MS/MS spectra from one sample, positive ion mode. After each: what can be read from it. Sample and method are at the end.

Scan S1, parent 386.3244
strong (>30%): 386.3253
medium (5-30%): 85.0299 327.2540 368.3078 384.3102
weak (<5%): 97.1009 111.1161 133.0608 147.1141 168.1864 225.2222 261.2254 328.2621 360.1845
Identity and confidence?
Best ion formula, uncertain: C22H44NO4+. RT = 5.7 min

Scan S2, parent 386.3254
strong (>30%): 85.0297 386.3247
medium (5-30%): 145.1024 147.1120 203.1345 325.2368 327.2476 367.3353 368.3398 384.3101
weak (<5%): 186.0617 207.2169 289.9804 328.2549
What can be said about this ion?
Best ion formula, uncertain: C22H44NO4+. RT = 5.7 min.
Fragment ions: 85.0297 C4H5O2+; 145.1024 C11H13+; 386.3247 C22H44NO4+ precursor

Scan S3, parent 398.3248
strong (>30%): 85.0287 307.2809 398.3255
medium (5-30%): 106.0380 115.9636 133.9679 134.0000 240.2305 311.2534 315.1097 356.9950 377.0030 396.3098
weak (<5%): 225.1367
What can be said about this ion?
Best ion formula, uncertain: C23H44NO4+. RT = 5.7 min

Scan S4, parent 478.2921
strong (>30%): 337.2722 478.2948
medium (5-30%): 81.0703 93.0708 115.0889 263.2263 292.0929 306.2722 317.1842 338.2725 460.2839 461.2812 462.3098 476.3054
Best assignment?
Likely the lipid LPE 18:2 (C23H44NO7P, [M+H]+). RT = 5.6 min.
Fragment ions: 81.0703 C6H9+; 93.0708 C7H9+; 292.0929 C11H19NO6P+; 317.1842 C16H30O4P+; 337.2722 C21H37O3+; 460.2839 C23H43NO6P+ (loss of H2O); 478.2948 C23H45NO7P+ precursor

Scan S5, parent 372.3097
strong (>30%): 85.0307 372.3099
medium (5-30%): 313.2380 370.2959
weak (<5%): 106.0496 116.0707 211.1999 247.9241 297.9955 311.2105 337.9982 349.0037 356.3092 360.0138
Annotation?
Composition C21H42NO4+; not identified further. RT = 5.5 min

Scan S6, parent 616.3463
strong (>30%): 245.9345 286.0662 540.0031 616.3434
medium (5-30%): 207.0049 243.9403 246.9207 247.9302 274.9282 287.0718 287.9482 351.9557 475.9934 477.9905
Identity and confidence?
Best ion formula, uncertain: C27H55NO12P+. This scan alone may not settle the call. Some main peaks are unassigned, so the spectrum may be mixed. RT = 5.6 min

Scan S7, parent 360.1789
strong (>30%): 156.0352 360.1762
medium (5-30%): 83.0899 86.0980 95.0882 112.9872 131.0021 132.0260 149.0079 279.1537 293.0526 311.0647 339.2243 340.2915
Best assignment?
Small ions: 86.0980 C5H12N+. RT = 5.7 min

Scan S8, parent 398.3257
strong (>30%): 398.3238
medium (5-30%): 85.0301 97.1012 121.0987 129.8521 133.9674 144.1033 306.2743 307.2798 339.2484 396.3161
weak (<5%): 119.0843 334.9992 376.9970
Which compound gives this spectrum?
Best ion formula, uncertain: C23H44NO4+. This scan alone may not settle the call. RT = 5.7 min

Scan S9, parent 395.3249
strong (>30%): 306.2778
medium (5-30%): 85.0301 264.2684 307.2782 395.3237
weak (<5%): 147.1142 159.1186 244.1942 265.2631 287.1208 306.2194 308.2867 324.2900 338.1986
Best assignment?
Best ion formula, uncertain: C23H43N2O3+. RT = 5.5 min.
Fragment ions: 264.2684 C18H34N+; 306.2778 C20H36NO+ (loss of C3H7NO2); 324.2900 C20H38NO2+ (loss of C3H5NO); 395.3237 C23H43N2O3+ precursor
Chance of each structure for C23H42N2O3 [M+H]+: CC=C(CC(C)(C)C(C)(C)CC(C)(C)CCOC(C)C(N)=O)N1CCCC1=O (0.05); 3-(9-iminoicos-13-enoylamino)propanoic acid, CCCCCCC=CCCCC(=N)CCCCCCCC(=O)NCCC(=O)O (0.05); something else (0.90)

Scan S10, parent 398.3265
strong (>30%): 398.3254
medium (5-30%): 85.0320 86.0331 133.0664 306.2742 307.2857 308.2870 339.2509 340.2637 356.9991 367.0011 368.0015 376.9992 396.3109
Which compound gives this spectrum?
Best ion formula, uncertain: C23H44NO4+. This scan alone may not settle the call. RT = 5.7 min

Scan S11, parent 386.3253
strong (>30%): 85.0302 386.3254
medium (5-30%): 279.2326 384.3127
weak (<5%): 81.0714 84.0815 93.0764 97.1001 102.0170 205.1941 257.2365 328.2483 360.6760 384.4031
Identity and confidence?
Best ion formula, uncertain: C22H44NO4+. RT = 5.7 min

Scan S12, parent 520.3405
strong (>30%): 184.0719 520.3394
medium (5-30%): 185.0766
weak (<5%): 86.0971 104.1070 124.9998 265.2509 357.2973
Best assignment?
C26H51NO7P+; most likely C26H50NO7P as [M+H]+. No structure assigned. Class: Glycerophospholipids. RT = 5.7 min.
Fragment ions: 124.9998 C2H6O4P+; 184.0719 C5H15NO4P+; 520.3394 C26H51NO7P+ precursor

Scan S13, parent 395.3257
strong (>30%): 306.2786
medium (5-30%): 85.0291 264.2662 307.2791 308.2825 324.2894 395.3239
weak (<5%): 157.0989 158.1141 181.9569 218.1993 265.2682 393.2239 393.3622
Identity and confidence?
Best ion formula, uncertain: C23H43N2O3+. This ion alone may not settle the call. RT = 5.5 min.
Fragment ions: 85.0291 C4H5O2+; 264.2662 C18H34N+; 306.2786 C20H36NO+ (loss of C3H7NO2); 324.2894 C20H38NO2+ (loss of C3H5NO); 395.3239 C23H43N2O3+ precursor

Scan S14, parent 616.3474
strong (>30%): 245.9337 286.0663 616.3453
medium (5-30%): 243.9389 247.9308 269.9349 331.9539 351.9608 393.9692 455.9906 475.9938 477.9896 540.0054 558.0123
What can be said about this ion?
Best ion formula, uncertain: C27H55NO12P+. This scan alone may not settle the call. Some main peaks are unassigned, so the spectrum may be mixed. RT = 5.6 min

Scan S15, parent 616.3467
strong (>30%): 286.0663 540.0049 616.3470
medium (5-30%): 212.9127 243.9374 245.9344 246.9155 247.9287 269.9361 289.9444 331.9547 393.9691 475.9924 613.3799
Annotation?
Best ion formula, uncertain: C27H55NO12P+. This scan alone may not settle the call. Some main peaks are unassigned, so the spectrum may be mixed. RT = 5.6 min

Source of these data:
Species: Homo sapiens
Instrument: impact
Extract: ethanol-water (9:1)
Method: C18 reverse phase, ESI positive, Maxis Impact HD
Clinical group: healthy
Material: feces
Time: day 12
Project: Malawi Legume Study
